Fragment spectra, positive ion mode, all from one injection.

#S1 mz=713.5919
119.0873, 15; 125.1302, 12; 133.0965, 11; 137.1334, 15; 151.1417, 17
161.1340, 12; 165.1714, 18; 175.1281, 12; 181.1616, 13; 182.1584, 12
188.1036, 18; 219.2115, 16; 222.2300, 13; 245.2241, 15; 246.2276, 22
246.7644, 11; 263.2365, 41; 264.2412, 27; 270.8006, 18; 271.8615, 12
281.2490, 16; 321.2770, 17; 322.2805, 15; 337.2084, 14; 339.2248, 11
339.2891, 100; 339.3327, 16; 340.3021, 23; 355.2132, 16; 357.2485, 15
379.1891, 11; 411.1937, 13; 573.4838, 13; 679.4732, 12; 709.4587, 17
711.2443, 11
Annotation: Best ion formula, uncertain: C42H81O8+. Another ion of the same compound would help confirm this. Some main peaks are unassigned, so the spectrum may be mixed. RT = 6.6 min

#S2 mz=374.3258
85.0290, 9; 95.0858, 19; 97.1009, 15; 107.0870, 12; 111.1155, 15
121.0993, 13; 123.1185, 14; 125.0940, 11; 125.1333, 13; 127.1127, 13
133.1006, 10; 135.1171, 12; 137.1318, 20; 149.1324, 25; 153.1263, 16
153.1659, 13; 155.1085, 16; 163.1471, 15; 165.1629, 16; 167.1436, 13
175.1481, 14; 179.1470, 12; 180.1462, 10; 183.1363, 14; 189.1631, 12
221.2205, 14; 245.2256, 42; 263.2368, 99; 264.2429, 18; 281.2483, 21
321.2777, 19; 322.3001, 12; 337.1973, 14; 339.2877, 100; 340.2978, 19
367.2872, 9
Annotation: Best ion formula, uncertain: C21H44NO4+. Estimated probability 0.81. RT = 6.7 min.
Assigned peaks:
  m/z 85.0290 C4H5O2+
  m/z 95.0858 C7H11+
  m/z 97.1009 C7H13+
  m/z 111.1155 C8H15+
  m/z 125.1333 C9H17+
  m/z 127.1127 C8H15O+
  m/z 133.1006 C10H13+
  m/z 135.1171 C10H15+
  m/z 137.1318 C10H17+
  m/z 149.1324 C11H17+
  m/z 153.1263 C10H17O+
  m/z 163.1471 C12H19+
  m/z 165.1629 C12H21+
  m/z 167.1436 C11H19O+
  m/z 175.1481 C13H19+
  m/z 183.1363 C11H19O2+
  m/z 189.1631 C14H21+
  m/z 245.2256 C18H29+
  m/z 263.2368 C18H31O+
  m/z 281.2483 C18H33O2+ loss of C3H11NO2
  m/z 321.2777 C21H37O2+ loss of 2 H2O + NH3
  m/z 339.2877 C21H39O3+ loss of H2O + NH3

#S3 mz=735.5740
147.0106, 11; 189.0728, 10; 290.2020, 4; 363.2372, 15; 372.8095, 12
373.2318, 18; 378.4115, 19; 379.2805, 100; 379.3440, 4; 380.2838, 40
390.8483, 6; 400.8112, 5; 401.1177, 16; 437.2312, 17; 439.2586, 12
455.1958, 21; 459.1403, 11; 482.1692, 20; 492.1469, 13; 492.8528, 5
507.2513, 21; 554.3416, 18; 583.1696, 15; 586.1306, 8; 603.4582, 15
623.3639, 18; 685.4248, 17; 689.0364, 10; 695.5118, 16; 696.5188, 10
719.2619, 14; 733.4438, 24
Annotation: Best ion formula, uncertain: C42H80NaO8+. Another ion of the same compound would help confirm this. Some main peaks are unassigned, so the spectrum may be mixed. RT = 6.7 min

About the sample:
Species named by the depositors: Homo sapiens
Mass spectrometer: maXis
Preparation in this study: Products extracted in 50:50 ethanol/water, dried, resuspended with internal standards (fluconazole, amitriptyline); UPLC C18 column, maXis Q-TOF, positive ESI, data-dependent MS/MS, m/z 80-2000.
Material: personal beauty product
Method: UPLC-Q-TOF maXis positive mode
Dataset: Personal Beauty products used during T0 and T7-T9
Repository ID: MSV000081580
